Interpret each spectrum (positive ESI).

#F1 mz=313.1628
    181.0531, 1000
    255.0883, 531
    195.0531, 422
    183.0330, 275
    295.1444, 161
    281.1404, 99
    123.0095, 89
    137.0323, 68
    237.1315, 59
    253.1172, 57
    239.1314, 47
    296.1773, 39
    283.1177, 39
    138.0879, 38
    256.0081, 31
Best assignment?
Best ion formula, uncertain: C14H26NaO6+. This scan alone may not settle the call. Much of the strong signal is not assigned to this ion. Retention 4.0 min.

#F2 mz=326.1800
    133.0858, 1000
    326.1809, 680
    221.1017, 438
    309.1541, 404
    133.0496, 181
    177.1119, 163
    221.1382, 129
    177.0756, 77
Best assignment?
Tentatively 1,3,6,9,12,15,18-heptaoxacycloicosan-2-one, O=C1OCCOCCOCCOCCOCCOCCO1 (C13H24O8, [M+NH4]+). Retention 4.0 min.
Annotated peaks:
- 326.1809 = precursor
- 309.1541 = C13H25O8+ (NH3 lost)
- 221.1382 = C10H21O5+
- 221.1017 = C9H17O6+
- 177.1119 = C8H17O4+
- 177.0756 = C7H13O5+
- 133.0858 = C6H13O3+
- 133.0496 = C5H9O4+
Chance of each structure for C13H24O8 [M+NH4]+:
- 1,3,6,9,12,15,18-heptaoxacycloicosan-2-one, O=C1OCCOCCOCCOCCOCCOCCO1, p=70%
- 1,4,7,10,13,16-hexaoxacyclooctadecane-2-carboxylic acid, O=C(O)C1COCCOCCOCCOCCOCCO1, p=5%
- other, p=25%

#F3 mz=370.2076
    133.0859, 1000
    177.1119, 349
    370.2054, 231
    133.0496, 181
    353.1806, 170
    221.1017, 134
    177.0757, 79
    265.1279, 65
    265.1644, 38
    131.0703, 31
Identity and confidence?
Losses from the precursor: NH3 to 353.1806. Formula candidates: C15H32NO9+ 0.52. If right, neutral C15H28O9, [M+NH4]+. Under C15H32NO9+: main product ions: 353.1806 C15H29O9+, 265.1279 C11H21O7+, 221.1017 C9H17O6+, 177.1119 C8H17O4+, 177.0757 C7H13O5+, 133.0859 C6H13O3+, 133.0496 C5H9O4+. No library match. Retention 4.2 min.

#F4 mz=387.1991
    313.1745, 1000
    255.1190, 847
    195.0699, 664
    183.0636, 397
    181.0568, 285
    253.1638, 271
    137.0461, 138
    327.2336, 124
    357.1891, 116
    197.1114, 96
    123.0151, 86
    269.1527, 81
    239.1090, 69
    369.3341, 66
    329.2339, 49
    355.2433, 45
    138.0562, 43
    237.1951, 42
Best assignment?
Best ion formula, uncertain: C17H32NaO8+. This scan alone may not settle the call. Much of the strong signal is not assigned to this ion. Retention 4.4 min.

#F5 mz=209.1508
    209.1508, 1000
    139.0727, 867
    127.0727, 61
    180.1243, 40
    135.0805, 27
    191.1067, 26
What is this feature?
Formula: undetermined. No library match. Retention 4.4 min.

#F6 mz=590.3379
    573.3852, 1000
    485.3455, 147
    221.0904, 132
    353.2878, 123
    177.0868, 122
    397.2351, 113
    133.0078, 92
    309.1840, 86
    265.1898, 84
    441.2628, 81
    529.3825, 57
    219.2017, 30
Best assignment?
Ion formula C25H52NO14+; adduct and structure open. This scan alone may not settle the call. Much of the strong signal is not assigned to this ion. Retention 4.5 min.

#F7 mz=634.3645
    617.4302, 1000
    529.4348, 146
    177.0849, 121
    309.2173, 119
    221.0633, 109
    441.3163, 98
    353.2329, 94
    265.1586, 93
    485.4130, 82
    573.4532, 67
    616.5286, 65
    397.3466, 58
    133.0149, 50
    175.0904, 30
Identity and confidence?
Ion formula C27H56NO15+; adduct and structure open. This scan alone may not settle the call. Much of the strong signal is not assigned to this ion. Retention 4.5 min.

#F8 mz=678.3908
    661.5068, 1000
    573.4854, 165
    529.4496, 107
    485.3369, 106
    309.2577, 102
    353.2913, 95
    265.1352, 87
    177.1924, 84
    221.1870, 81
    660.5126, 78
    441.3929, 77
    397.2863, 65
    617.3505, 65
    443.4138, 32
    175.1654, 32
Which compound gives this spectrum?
Ion formula C29H60NO16+; adduct and structure open. This scan alone may not settle the call. Much of the strong signal is not assigned to this ion. Retention 4.5 min.

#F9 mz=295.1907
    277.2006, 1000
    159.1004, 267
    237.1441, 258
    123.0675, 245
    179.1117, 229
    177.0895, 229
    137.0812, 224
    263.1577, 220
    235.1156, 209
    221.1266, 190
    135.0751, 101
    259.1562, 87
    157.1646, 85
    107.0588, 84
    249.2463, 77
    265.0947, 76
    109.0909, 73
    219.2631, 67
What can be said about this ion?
Ion formula C17H27O4+; adduct and structure open. This scan alone may not settle the call. Much of the strong signal is not assigned to this ion. Retention 4.5 min.

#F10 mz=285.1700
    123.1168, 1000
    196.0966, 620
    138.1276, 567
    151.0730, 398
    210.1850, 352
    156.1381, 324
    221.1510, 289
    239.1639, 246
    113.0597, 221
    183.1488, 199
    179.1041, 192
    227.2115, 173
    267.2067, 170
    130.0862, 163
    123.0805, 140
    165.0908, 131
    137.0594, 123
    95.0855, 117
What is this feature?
Best ion formula, uncertain: C15H25O5+. This scan alone may not settle the call. Retention 4.5 min.

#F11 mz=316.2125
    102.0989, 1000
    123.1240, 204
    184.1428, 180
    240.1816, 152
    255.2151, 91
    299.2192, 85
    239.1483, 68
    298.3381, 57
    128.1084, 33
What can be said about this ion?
Ion formula C16H30NO5+; adduct and structure open. This scan alone may not settle the call. Much of the strong signal is not assigned to this ion. Retention 4.6 min.

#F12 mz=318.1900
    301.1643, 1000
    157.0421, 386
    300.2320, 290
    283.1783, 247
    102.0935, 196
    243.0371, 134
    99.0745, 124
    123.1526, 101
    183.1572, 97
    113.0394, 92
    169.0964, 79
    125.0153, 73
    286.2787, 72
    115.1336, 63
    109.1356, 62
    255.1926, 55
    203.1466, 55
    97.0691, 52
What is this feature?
Losses from the precursor: NH3 to 301.1643. By mass alone: 113.0394 C9H5+. Formula: undetermined. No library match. Retention 4.6 min.

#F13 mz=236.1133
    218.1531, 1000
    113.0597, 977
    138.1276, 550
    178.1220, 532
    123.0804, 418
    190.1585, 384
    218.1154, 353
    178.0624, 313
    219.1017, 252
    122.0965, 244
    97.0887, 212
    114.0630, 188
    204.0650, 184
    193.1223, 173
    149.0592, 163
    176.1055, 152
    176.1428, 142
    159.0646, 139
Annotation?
Best ion formula, uncertain: C9H18NO6+. This scan alone may not settle the call. Retention 4.7 min.

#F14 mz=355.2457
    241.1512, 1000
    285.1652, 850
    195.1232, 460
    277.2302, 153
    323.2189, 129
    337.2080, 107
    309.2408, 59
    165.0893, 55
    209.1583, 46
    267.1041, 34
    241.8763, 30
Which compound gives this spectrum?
Losses from the precursor: CH4O to 323.2189. Formula: undetermined. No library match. Retention 4.7 min.

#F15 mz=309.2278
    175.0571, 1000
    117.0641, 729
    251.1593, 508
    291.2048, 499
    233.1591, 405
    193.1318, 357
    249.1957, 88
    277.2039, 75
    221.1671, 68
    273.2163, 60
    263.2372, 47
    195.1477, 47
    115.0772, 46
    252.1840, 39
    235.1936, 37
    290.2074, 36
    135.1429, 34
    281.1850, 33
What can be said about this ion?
Best ion formula, uncertain: C15H33O6+. This scan alone may not settle the call. Much of the strong signal is not assigned to this ion. Retention 4.8 min.

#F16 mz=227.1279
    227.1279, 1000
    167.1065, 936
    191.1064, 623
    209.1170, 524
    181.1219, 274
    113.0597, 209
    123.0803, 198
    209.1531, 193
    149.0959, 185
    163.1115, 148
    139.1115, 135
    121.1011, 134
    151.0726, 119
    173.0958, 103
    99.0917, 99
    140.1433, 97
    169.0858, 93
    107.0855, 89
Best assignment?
Ion C12H19O4+, likely [M+H]+ of C12H18O4; structure open. Retention 4.8 min.
Annotated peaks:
- 227.1279 = precursor
- 209.1170 = C12H17O3+ (H2O lost)
- 191.1064 = C12H15O2+ (2 H2O lost)
- 181.1219 = C11H17O2+ (CH2O2 lost)
- 173.0958 = C12H13O+ (3 H2O lost)
- 169.0858 = C9H13O3+ (C3H6O lost)
- 167.1065 = C10H15O2+ (C2H4O2 lost)
- 163.1115 = C11H15O+ (CH2O2 + H2O lost)
- 149.0959 = C10H13O+ (C2H6O3 lost)
- 139.1115 = C9H15O+ (C3H4O3 lost)
- 123.0803 = C8H11O+
- 121.1011 = C9H13+
- 113.0597 = C6H9O2+
- 107.0855 = C8H11+

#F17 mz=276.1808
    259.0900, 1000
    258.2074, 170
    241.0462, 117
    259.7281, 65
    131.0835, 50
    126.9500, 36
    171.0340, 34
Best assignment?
Best ion formula, uncertain: C13H26NO5+. This ion alone may not settle the call. Much of the strong signal is not assigned to this ion. Retention 5.0 min.

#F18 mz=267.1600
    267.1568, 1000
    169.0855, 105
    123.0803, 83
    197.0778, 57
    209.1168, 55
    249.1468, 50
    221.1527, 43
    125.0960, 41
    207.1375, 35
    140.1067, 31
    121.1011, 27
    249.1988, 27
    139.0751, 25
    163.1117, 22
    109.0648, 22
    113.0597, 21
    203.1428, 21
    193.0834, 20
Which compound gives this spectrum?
Ion C15H23O4+, likely [M+H]+ of C15H22O4; structure open. Retention 5.0 min.
Annotated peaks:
- 267.1568 = precursor
- 249.1468 = C15H21O3+ (H2O lost)
- 221.1527 = C14H21O2+ (CH2O2 lost)
- 209.1168 = C12H17O3+ (C3H6O lost)
- 207.1375 = C13H19O2+ (C2H4O2 lost)
- 203.1428 = C14H19O+ (CH2O2 + H2O lost)
- 169.0855 = C9H13O3+ (C6H10O lost)
- 163.1117 = C11H15O+
- 139.0751 = C8H11O2+
- 125.0960 = C8H13O+
- 123.0803 = C8H11O+
- 121.1011 = C9H13+
- 113.0597 = C6H9O2+
- 109.0648 = C7H9O+

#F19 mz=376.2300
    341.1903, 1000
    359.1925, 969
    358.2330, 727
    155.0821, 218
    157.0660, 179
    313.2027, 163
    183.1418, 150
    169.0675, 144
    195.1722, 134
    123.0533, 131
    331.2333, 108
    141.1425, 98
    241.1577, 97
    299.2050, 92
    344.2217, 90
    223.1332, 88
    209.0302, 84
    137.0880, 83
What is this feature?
Tentatively CC(C)(CCCCCc1sccc1CCCc1ccccc1)C(=O)O (C22H30O2S, [M+NH4]+). Retention 5.0 min.

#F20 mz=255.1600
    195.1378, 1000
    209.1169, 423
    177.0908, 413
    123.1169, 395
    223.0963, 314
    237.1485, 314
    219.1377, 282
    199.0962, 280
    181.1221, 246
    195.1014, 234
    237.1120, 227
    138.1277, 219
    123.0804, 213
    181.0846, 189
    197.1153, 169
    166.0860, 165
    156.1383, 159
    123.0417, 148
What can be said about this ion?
Best ion formula, uncertain: C14H23O4+. Retention 5.1 min.
Annotated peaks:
- 237.1485 = C14H21O3+ (H2O lost)
- 219.1377 = C14H19O2+ (2 H2O lost)
- 209.1169 = C12H17O3+ (C2H6O lost)
- 199.0962 = C10H15O4+ (C4H8 lost)
- 195.1378 = C12H19O2+ (C2H4O2 lost)
- 195.1014 = C11H15O3+ (C3H8O lost)
- 181.1221 = C11H17O2+ (C3H6O2 lost)
- 181.0846 = C10H13O3+ (C4H10O lost)
- 177.0908 = C11H13O2+ (C3H10O2 lost)
- 123.1169 = C9H15+
- 123.0804 = C8H11O+

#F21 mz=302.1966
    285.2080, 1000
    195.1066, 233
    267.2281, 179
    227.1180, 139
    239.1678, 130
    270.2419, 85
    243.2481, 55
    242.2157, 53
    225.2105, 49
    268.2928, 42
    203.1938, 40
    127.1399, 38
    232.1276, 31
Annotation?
Best ion formula, uncertain: C15H28NO5+. This scan alone may not settle the call. Much of the strong signal is not assigned to this ion. Retention 5.1 min.

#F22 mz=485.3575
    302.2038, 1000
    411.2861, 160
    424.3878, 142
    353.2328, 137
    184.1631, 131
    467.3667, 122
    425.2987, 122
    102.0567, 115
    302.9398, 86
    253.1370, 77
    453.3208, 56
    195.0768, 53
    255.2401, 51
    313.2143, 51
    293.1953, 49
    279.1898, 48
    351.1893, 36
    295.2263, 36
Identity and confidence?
Ion formula C26H49N2O6+; adduct and structure open. This scan alone may not settle the call. Much of the strong signal is not assigned to this ion. Retention 5.3 min.

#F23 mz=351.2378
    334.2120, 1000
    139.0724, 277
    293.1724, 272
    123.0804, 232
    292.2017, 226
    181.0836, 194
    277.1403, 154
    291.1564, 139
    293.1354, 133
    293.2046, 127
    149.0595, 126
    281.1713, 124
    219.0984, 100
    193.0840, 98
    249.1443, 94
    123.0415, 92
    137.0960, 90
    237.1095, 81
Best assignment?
Best ion formula, uncertain: C17H35O7+. The call may need more than this one scan. Retention 5.4 min.

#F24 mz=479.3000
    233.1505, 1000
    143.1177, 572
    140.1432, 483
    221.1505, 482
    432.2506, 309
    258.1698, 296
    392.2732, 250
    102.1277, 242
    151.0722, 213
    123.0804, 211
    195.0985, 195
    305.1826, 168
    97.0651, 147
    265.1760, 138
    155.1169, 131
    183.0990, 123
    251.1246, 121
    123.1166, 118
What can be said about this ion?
By mass alone: 140.1432 C9H18N+, 123.1166 C9H15+, 102.1277 C6H16N+. Formula: undetermined. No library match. Retention 5.5 min.

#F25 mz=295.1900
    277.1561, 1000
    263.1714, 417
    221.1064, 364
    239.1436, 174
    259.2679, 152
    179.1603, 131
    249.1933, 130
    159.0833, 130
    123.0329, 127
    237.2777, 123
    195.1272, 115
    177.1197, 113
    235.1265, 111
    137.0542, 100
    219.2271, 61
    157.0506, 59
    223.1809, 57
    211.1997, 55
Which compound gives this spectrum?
Ion formula C17H27O4+; adduct and structure open. This scan alone may not settle the call. Much of the strong signal is not assigned to this ion. Retention 5.6 min.

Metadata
Organism: Homo sapiens
Instrument: LTQ Orbitrap Velos
Preparation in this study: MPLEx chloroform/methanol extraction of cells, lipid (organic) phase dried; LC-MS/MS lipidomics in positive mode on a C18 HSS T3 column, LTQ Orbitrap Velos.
Sample: method: lipidomics LC-MS/MS, HSST3 column, positive mode; treatment: mock infection (control); material: primary lung fibroblasts; time: 24 h
Study: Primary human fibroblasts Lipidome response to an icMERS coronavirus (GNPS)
